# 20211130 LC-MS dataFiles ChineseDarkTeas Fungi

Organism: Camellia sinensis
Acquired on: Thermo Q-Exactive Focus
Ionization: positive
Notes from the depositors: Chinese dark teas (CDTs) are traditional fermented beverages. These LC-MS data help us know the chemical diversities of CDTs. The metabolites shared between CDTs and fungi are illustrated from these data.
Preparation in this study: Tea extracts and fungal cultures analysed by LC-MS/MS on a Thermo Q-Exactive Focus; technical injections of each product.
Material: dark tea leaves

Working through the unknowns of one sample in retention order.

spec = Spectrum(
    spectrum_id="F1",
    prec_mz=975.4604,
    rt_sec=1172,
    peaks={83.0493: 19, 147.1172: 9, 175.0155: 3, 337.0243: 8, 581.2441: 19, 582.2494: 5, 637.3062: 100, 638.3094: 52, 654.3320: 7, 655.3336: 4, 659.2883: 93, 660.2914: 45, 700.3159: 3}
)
By mass alone: 147.1172 C11H15+, 83.0493 C5H7O+. No confident formula. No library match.

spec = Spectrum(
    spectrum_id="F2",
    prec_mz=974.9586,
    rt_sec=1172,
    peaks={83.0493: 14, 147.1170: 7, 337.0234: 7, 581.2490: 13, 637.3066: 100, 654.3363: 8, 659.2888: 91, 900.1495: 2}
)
By mass alone: 147.1170 C11H15+, 83.0493 C5H7O+. No confident formula. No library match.

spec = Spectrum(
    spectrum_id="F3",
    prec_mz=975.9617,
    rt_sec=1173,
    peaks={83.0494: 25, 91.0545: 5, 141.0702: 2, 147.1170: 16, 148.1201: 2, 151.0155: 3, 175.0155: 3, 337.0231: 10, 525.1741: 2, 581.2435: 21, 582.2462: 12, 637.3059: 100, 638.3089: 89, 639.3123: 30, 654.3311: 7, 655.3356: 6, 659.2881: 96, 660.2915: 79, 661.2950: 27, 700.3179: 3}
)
By mass alone: 147.1170 C11H15+, 91.0545 C7H7+, 83.0494 C5H7O+. No confident formula. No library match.

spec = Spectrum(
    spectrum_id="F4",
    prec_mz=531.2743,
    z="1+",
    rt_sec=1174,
    peaks={91.0546: (9, "C7H7+"), 119.0858: (100, "C9H11+"), 133.0652: (10, "C9H9O+"), 307.1170: 2, 531.2737: (22, "C33H39O6+ (precursor)")}
)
Best ion formula, uncertain: C33H39O6+. Another ion of the same compound would help confirm this. Estimated probability 0.84.

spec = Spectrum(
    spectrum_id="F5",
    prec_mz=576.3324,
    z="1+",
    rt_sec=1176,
    peaks={83.0493: 3, 91.0543: (9, "C7H7+"), 107.0854: 3, 111.0445: 2, 119.0858: (100, "C9H11+"), 133.0650: (10, "C9H9O+"), 263.1276: (9, "C15H19O4+"), 397.2002: 7, 531.2747: (41, "C33H39O6+ (C2H7N lost)"), 576.3336: (24, "C35H46NO6+ (precursor)")}
)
Best ion formula, uncertain: C35H46NO6+. This scan alone may not settle the call. Estimated probability 0.88.

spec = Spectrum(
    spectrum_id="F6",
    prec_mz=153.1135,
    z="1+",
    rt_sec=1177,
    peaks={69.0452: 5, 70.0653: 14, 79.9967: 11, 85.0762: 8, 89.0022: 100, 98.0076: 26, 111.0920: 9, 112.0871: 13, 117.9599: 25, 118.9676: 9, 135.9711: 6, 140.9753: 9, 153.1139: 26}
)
Composition C7H13N4+; not identified further. This scan alone may not settle the call. Much of the strong signal is not assigned to this ion.

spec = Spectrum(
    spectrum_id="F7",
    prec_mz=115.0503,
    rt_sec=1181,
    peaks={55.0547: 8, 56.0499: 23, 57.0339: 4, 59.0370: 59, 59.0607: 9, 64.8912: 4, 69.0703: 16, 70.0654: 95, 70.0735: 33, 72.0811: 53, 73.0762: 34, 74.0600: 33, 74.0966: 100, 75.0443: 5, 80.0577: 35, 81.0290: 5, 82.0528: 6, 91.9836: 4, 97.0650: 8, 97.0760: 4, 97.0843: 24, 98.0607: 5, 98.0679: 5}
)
Best ion formula, uncertain: C4H7N2O2+.

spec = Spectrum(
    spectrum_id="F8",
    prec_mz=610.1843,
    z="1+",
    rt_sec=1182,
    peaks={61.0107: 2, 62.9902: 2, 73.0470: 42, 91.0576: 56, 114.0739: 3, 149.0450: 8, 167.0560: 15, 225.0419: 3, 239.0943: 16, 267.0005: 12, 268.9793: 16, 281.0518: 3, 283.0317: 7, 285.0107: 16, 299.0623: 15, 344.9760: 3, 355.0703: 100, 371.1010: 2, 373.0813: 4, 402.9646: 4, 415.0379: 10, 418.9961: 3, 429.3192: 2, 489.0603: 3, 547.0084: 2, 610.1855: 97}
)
Reads as siloxane background ion. Estimated probability 0.95.

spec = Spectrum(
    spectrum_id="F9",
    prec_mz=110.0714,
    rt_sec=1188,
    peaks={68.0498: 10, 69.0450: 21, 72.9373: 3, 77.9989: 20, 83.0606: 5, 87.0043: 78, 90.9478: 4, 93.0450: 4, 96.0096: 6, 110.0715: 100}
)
Ion C5H8N3+, likely [M+H]+ of C5H7N3; structure open.

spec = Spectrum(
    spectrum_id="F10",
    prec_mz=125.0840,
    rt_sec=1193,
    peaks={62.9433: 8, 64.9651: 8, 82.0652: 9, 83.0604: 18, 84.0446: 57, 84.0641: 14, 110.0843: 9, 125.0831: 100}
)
By mass alone: 84.0446 C4H6NO+, 83.0604 C4H7N2+, 82.0652 C5H8N+. Possible markers: 84.0446 (glutamate or glutamine fragment). No confident formula. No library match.

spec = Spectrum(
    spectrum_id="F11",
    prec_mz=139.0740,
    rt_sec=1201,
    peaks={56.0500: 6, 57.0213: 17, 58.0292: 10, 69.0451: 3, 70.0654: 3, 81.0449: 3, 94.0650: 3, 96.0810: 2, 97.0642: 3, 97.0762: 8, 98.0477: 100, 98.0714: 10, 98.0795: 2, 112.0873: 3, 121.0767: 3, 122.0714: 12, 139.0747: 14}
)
By mass alone: 122.0714 C6H8N3+, 98.0714 C4H8N3+, 97.0762 C5H9N2+. No confident formula. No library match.

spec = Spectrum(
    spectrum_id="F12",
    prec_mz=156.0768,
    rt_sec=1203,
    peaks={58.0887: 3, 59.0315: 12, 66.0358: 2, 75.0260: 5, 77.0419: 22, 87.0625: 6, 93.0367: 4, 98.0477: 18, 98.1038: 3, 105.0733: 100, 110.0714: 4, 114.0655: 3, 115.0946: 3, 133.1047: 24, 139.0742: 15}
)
Best ion formula, uncertain: C6H10N3O2+. This scan alone may not settle the call. Much of the strong signal is not assigned to this ion.

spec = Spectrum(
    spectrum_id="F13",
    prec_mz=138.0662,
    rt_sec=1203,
    peaks={55.0546: (5, "C4H7+ (C2HN3O lost)"), 56.0136: (86, "C2H2NO+ (C4H6N2 lost)"), 56.0500: (77, "C3H6N+ (C3H2N2O lost)"), 58.0656: 11, 67.0292: (6, "C3H3N2+ (C3H5NO lost)"), 68.0497: (34, "C4H6N+ (C2H2N2O lost)"), 69.0450: (13, "C3H5N2+ (C3H3NO lost)"), 70.0653: (39, "C4H8N+ (C2N2O lost)"), 70.0690: 6, 79.0543: 7, 80.0498: (42, "C5H6N+ (CH2N2O lost)"), 81.0449: (11, "C4H5N2+ (C2H3NO lost)"), 82.0654: (12, "C5H8N+ (CN2O lost)"), 83.0606: (54, "C4H7N2+ (C2HNO lost)"), 85.0394: (8, "C3H5N2O+ (C3H3N lost)"), 93.0451: (8, "C5H5N2+ (CH3NO lost)"), 93.8932: 7, 94.0653: 28, 95.0606: (63, "C5H7N2+ (HNCO lost)"), 96.0558: (13, "C4H6N3+ (C2H2O lost)"), 96.0685: 8, 96.0811: 14, 97.0054: 7, 97.0397: (54, "C4H5N2O+ (C2H3N lost)"), 97.0762: 100, 98.0475: 6, 110.0716: (25, "C5H8N3+ (CO lost)"), 111.0553: (8, "C5H7N2O+ (HCN lost)"), 111.0920: 14, 115.0502: 8, 115.1470: 6, 120.0559: (9, "C6H6N3+ (H2O lost)"), 121.0762: 79, 121.1012: 9, 123.0803: 10, 138.0665: (83, "C6H8N3O+ (precursor)")}
)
Composition C6H8N3O+; not identified further. Estimated probability 1.00.

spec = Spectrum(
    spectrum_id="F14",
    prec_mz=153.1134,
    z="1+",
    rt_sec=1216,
    peaks={55.0546: 2, 58.0656: 2, 59.0608: 2, 68.0498: (10, "C4H6N+ (C3H7N3 lost)"), 69.0450: (7, "C3H5N2+ (C4H8N2 lost)"), 70.0654: (35, "C4H8N+ (C3H5N3 lost)"), 70.9916: 2, 71.0605: (7, "C3H7N2+ (C4H6N2 lost)"), 72.0809: (8, "C4H10N+ (C3H3N3 lost)"), 79.9967: 10, 84.0559: (6, "C3H6N3+ (C4H7N lost)"), 84.0807: 2, 85.0763: (14, "C4H9N2+ (C3H4N2 lost)"), 89.0021: 92, 95.0606: (22, "C5H7N2+ (C2H6N2 lost)"), 98.0075: 29, 98.0970: 2, 109.0762: 4, 110.0716: (24, "C5H8N3+ (C2H5N lost)"), 111.0667: 3, 111.0794: 8, 111.0918: (27, "C6H11N2+ (CH2N2 lost)"), 112.0182: 26, 112.0505: 7, 112.0871: (80, "C5H10N3+ (C2H3N lost)"), 113.0582: 2, 117.9598: 20, 118.9677: 6, 125.1074: 5, 126.1027: (9, "C6H12N3+ (HCN lost)"), 135.0917: 3, 135.9707: 11, 136.0873: (18, "C7H10N3+ (NH3 lost)"), 138.0665: 3, 140.9755: 7, 153.1137: (100, "C7H13N4+ (precursor)")}
)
Composition C7H13N4+; not identified further. Estimated probability 0.97.

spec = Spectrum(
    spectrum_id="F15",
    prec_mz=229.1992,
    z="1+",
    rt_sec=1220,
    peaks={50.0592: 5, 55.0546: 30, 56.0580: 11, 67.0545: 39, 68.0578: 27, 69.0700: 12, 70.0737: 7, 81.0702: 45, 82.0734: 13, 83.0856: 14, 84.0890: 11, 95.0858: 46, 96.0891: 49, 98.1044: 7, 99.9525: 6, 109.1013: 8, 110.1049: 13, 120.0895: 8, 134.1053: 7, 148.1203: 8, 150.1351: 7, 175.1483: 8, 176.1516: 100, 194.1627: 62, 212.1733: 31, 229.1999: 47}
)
Precursor loses NH3 to 212.1733, H2O + NH3 to 194.1627. By mass alone: 83.0856 C6H11+, 69.0700 C5H9+, 55.0546 C4H7+. No confident formula. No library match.

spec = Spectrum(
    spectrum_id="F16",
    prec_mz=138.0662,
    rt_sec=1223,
    peaks={56.0135: (100, "C2H2NO+ (C4H6N2 lost)"), 56.0499: (25, "C3H6N+ (C3H2N2O lost)"), 68.0496: (21, "C4H6N+ (C2H2N2O lost)"), 70.0653: (20, "C4H8N+ (C2N2O lost)"), 80.0499: (12, "C5H6N+ (CH2N2O lost)"), 83.0605: (30, "C4H7N2+ (C2HNO lost)"), 94.0653: 18, 95.0609: (12, "C5H7N2+ (HNCO lost)"), 97.0394: (27, "C4H5N2O+ (C2H3N lost)"), 97.0761: 71, 121.0760: 27, 138.0665: (54, "C6H8N3O+ (precursor)")}
)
Best ion formula, uncertain: C6H8N3O+. Estimated probability 0.81.
